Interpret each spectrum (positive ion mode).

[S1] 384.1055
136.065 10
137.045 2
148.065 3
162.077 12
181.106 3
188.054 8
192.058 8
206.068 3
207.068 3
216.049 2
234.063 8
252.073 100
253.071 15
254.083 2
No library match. Formula candidates: C15H18N3O9+ (97% of fragment height); C13H23NO10P+ (97% of fragment height). The first would be C15H17N3O9 as [M+H]+. Under C15H18N3O9+: peaks explained: 253.071 C12H13O6+, 252.073 C8H14NO8+, 234.063 C8H12NO7+, 188.054 C7H10NO5+, 162.077 C6H12NO4+. Observed at 87 s.

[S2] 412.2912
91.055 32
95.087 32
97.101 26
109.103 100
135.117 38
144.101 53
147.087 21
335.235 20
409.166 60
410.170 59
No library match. No confident formula. By mass alone: 109.103 C8H13+, 97.101 C7H13+, 95.087 C7H11+. Observed at 265 s.

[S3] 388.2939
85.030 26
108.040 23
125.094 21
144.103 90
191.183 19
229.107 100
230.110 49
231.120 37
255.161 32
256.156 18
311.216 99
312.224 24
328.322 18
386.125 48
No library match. No confident formula. By mass alone: 85.030 C4H5O2+. Observed at 268 s.

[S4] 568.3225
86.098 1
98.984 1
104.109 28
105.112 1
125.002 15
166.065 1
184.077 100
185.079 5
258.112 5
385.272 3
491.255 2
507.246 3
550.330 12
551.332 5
Tentatively the lipid PC 18:1;O2 (C26H50NO10P, [M+H]+). (p = 0.86). Observed at 316 s.
Peak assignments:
184.077 = C12H10NO+

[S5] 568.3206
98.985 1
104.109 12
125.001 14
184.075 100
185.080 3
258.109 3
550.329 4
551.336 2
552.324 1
Tentatively the lipid PC 18:1;O2 (C26H50NO10P, [M+H]+). This scan alone may not settle the call. (p = 0.78). Observed at 319 s.
Peak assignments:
125.001 = C2H6O4P+
104.109 = C5H14NO+

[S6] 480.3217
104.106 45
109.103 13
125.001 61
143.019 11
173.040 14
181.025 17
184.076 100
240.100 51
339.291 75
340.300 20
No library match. No confident formula. By mass alone: 109.103 C8H13+, 104.106 C5H14NO+. Commonly read as 104.106 (choline), though other structures fit. Observed at 338 s.

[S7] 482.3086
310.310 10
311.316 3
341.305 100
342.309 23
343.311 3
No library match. Formula candidates: C23H49NO5PS+ (100% of fragment height); C25H44N3O4S+ (100% of fragment height). Observed at 361 s.

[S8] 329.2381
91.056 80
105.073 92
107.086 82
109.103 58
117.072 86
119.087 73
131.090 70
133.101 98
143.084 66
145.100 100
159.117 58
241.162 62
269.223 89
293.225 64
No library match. No confident formula. By mass alone: 109.103 C8H13+, 107.086 C8H11+. Observed at 413 s.

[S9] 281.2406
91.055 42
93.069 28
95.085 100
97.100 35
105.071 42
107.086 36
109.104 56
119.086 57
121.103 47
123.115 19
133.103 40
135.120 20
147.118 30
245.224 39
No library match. No confident formula. Observed at 422 s.

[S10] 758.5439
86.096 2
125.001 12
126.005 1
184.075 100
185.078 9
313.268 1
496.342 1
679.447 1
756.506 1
Best ion formula, uncertain: C41H77NO9P+. (p = 0.68). Observed at 487 s.
Peak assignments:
125.001 = C2H6O4P+

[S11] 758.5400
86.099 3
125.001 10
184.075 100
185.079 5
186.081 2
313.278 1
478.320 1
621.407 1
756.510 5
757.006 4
Best ion formula, uncertain: C41H77NO9P+. (p = 0.68). Observed at 491 s.
Peak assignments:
125.001 = C2H6O4P+

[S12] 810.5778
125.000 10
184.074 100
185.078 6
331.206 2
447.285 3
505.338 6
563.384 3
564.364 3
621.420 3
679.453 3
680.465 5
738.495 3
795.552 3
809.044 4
Best ion formula, uncertain: C45H81NO9P+. Observed at 514 s.
Peak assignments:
680.465 = C38H67NO7P+
125.000 = C2H6O4P+

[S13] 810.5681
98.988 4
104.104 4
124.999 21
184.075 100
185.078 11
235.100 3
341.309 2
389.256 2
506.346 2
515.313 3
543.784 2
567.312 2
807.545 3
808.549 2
Best ion formula, uncertain: C45H81NO9P+. Observed at 520 s.
Peak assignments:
124.999 = C2H6O4P+

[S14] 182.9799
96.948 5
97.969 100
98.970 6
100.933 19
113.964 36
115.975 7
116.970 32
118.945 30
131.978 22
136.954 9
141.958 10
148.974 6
Likely inorganic or metal-containing ion. (p = 0.80). Observed at 629 s.

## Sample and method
Organism: Mus musculus
Mass spectrometer: micrOTOF-Q II
Preparation in this study: Heart tissue extracted into aqueous and organic phases; analysed by LC-MS on a micrOTOF-Q II.
Treatment: infected with Trypanosoma cruzi
Strain: C3H/HeJ
Extract: aqueous
Material: heart tissue
Title: Determinants of Chagas disease progression
Repository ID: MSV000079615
